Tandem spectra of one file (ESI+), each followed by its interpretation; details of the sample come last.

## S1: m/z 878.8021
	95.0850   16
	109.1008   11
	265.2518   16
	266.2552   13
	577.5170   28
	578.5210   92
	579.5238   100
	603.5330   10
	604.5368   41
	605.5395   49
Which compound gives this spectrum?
Small ions: 109.1008 C8H13+, 95.0850 C7H11+. No confident formula. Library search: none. Retention 71.2 min.

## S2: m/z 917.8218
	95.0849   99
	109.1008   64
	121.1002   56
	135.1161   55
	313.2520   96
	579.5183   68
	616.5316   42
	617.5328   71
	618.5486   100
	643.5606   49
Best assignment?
Best ion formula, uncertain: C57H109N2O6+. A better scan would help confirm this. Confidence 0.75. Retention 71.2 min.
Candidates for C57H105NO6 [M+NH4]+, with the chance of each: 0.16 [3-amino-2,3-di(octadec-9-enoyloxy)propyl] octadec-9-enoate, CCCCCCCCC=CCCCCCCCC(=O)OCC(OC(=O)CCCCCCCC=CCCCCCCCC)C(N)OC(=O)CCCCCCCC=CCCCCCCCC; 0.84 something else
Peaks: 643.5606 C37H75N2O6+; 313.2520 C22H33O+; 135.1161 C10H15+; 121.1002 C9H13+; 109.1008 C8H13+; 95.0849 C7H11+

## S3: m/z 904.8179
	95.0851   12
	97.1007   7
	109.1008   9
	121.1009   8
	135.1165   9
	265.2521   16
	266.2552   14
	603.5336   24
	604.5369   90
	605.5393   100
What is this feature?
Best ion formula, uncertain: C57H108NO6+. What was isolated is the M+2 isotope of that ion. Retention 71.3 min.

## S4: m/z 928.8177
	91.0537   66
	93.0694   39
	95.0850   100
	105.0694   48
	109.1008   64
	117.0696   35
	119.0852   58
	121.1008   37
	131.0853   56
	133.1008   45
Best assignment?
Best ion formula, uncertain: C59H108NO6+. Retention 71.3 min.

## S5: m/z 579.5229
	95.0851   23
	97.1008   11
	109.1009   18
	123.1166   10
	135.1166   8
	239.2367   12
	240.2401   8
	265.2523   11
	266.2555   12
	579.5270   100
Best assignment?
Small ions: 135.1166 C10H15+, 123.1166 C9H15+, 109.1009 C8H13+, 97.1008 C7H13+, 95.0851 C7H11+. No confident formula. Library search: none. Retention 71.3 min.

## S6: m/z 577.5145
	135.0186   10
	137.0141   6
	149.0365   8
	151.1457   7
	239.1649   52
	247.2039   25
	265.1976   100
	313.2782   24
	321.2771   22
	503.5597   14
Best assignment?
Best ion formula, uncertain: C37H69O4+. A better scan would help confirm this. Retention 71.4 min.

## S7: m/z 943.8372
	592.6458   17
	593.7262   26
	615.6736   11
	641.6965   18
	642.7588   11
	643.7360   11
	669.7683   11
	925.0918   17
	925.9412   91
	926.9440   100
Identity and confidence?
Best ion formula, uncertain: C59H111N2O6+. This ion alone may not settle the call. Retention 71.4 min.

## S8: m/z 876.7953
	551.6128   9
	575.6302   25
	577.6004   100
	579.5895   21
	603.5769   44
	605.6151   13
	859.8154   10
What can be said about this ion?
The ion is C55H106NO6+. A better scan would help confirm this. Retention 71.6 min.

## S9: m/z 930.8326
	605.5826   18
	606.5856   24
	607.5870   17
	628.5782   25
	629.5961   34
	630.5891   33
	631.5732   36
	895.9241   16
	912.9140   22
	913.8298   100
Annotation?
Best ion formula, uncertain: C59H110NO6+. What was isolated is the M+2 isotope of that ion. Retention 71.6 min.

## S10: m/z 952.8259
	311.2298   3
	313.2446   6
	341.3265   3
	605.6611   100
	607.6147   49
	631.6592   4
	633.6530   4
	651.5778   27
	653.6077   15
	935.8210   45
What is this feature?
The ion is C61H110NO6+. A better scan would help confirm this. Retention 71.6 min.

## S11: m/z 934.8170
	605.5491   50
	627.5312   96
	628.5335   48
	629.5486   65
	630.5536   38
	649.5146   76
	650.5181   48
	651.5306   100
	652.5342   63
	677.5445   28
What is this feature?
Best ion formula, uncertain: C61H108NO5+. Confidence 0.80. Retention 71.6 min.
Peaks: 651.5306 C43H71O4+; 629.5486 C41H73O4+; 627.5312 C41H71O4+; 605.5491 C39H73O4+

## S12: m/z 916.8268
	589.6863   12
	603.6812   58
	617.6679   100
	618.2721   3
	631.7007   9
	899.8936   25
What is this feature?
Best ion formula, uncertain: C58H110NO6+. A better scan would help confirm this. Retention 71.7 min.

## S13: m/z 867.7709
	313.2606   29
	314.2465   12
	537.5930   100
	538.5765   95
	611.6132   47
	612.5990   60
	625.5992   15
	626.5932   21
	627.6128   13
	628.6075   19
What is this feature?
Best ion formula, uncertain: C57H103O5+. A better scan would help confirm this. Some main peaks are unassigned, so the spectrum may be mixed. Retention 71.8 min.

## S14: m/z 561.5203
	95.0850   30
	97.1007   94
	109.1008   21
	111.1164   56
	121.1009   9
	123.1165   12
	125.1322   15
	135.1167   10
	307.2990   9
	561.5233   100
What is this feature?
Candidate ion formulas, none certain: C37H69O3+ 0.90. Under C37H69O3+: peaks explained: 307.2990 C21H39O+, 135.1167 C10H15+, 125.1322 C9H17+, 123.1165 C9H15+, 121.1009 C9H13+, 111.1164 C8H15+, 109.1008 C8H13+, 97.1007 C7H13+, 95.0850 C7H11+. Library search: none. Retention 71.8 min.

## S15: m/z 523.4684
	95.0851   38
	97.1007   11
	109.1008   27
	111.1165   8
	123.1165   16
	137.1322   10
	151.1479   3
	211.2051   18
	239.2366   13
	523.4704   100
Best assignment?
Best ion formula, uncertain: C33H63O4+. Retention 71.9 min.
Peaks: 523.4704 C33H63O4+ (precursor); 239.2366 C16H31O+; 211.2051 C14H27O+; 151.1479 C11H19+; 137.1322 C10H17+; 123.1165 C9H15+; 111.1165 C8H15+; 109.1008 C8H13+; 97.1007 C7H13+; 95.0851 C7H11+

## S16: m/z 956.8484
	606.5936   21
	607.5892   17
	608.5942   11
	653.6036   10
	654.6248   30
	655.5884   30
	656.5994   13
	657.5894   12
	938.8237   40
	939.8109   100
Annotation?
Best ion formula, uncertain: C61H112NO6+. What was isolated is the M+2 isotope of that ion. Retention 71.9 min.

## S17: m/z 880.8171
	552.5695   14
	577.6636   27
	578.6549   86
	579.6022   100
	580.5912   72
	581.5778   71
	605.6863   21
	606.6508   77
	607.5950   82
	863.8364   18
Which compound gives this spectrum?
Best ion formula, uncertain: C55H108NO6+. What was isolated is the M+2 isotope of that ion. Retention 71.9 min.

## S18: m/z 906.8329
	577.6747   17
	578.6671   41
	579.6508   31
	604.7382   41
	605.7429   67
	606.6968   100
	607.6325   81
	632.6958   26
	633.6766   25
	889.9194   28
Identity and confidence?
Best ion formula, uncertain: C57H110NO6+. What was isolated is the M+2 isotope of that ion. Retention 71.9 min.

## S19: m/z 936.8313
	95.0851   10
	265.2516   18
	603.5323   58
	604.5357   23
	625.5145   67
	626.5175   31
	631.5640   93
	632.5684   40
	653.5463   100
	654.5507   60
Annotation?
Best ion formula, uncertain: C61H110NO5+. Retention 71.9 min.
Peaks: 653.5463 C43H73O4+; 631.5640 C41H75O4+; 603.5323 C39H71O4+; 265.2516 C18H33O+; 95.0851 C7H11+

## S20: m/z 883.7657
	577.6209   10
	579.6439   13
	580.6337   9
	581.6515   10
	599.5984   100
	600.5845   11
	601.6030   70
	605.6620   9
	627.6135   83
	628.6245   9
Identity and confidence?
The ion is C55H104NaO6+. A better scan would help confirm this. Retention 72.1 min.

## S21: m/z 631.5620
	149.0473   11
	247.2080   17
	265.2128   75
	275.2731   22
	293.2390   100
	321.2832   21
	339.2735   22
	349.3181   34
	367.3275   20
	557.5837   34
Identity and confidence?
The ion is C41H75O4+. A better scan would help confirm this. Retention 72.1 min.

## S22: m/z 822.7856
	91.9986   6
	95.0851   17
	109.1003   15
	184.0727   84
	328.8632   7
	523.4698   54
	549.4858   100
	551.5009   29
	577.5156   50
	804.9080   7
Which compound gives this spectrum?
Small ions: 109.1003 C8H13+, 95.0851 C7H11+. No confident formula. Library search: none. Retention 72.1 min.

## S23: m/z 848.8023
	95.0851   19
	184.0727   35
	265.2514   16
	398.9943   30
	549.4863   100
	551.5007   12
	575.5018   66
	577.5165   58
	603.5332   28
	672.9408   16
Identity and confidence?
Small ions: 95.0851 C7H11+. No confident formula. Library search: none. Retention 72.2 min.

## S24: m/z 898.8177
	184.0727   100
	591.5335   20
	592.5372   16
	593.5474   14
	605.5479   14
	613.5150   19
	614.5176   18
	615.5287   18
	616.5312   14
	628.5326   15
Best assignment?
No confident formula. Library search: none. Retention 72.2 min.

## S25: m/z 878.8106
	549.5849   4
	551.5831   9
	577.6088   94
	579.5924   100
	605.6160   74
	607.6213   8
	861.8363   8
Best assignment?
Best ion formula, uncertain: C55H108NO6+. A better scan would help confirm this. Retention 72.2 min.

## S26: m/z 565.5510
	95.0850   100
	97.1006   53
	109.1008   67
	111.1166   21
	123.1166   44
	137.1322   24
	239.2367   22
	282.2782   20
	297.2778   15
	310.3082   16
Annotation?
Candidate ion formulas, none certain: C37H73O3+ 0.72. The first would be C37H72O3 as [M+H]+. Under C37H73O3+: assigned ions: 297.2778 C19H37O2+, 239.2367 C16H31O+, 137.1322 C10H17+, 123.1166 C9H15+, 111.1166 C8H15+, 109.1008 C8H13+, 97.1006 C7H13+, 95.0850 C7H11+. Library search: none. Retention 72.2 min.

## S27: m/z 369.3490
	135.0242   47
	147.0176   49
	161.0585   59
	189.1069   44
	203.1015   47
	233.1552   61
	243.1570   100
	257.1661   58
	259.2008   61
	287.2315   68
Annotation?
The ion is C27H45+. A better scan would help confirm this. Some main peaks are unassigned, so the spectrum may be mixed. Retention 72.2 min.

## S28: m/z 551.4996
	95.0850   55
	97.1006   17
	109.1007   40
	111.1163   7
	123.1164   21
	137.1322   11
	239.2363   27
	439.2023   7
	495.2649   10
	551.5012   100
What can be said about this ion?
The ion is C35H67O4+. Likely class: Glycerolipids. Confidence 1.00. Retention 72.3 min.
Peaks: 551.5012 C35H67O4+ (precursor); 239.2363 C16H31O+; 137.1322 C10H17+; 123.1164 C9H15+; 111.1163 C8H15+; 109.1007 C8H13+; 97.1006 C7H13+; 95.0850 C7H11+

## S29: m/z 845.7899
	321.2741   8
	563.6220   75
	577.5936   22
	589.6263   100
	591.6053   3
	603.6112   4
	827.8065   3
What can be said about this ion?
Likely formula C55H104O5 ([M+H]+, ion C55H105O5+). A better scan would help confirm this. Confidence 0.82. Retention 72.5 min.
Peaks: 589.6263 C41H81O+

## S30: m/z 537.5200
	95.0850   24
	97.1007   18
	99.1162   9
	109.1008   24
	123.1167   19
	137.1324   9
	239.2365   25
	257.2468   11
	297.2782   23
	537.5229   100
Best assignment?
Candidate ion formulas, none certain: C35H69O3+ 0.88. The first would be C35H68O3 as [M+H]+. Under C35H69O3+: peaks explained: 297.2782 C19H37O2+, 257.2468 C16H33O2+, 239.2365 C16H31O+, 137.1324 C10H17+, 123.1167 C9H15+, 109.1008 C8H13+, 99.1162 C7H15+, 97.1007 C7H13+, 95.0850 C7H11+. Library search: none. Retention 72.6 min.

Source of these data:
Sample origin: Homo sapiens
Mass spectrometer: LTQ Orbitrap Velos
Study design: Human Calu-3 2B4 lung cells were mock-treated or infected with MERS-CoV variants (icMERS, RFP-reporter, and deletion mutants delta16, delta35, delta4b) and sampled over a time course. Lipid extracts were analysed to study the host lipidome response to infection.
Time: 3 hours
Method: lipidomics, positive mode
Material: Calu-3 2B4 cells
Treatment: MERS-CoV delta35 mutant infection
Study: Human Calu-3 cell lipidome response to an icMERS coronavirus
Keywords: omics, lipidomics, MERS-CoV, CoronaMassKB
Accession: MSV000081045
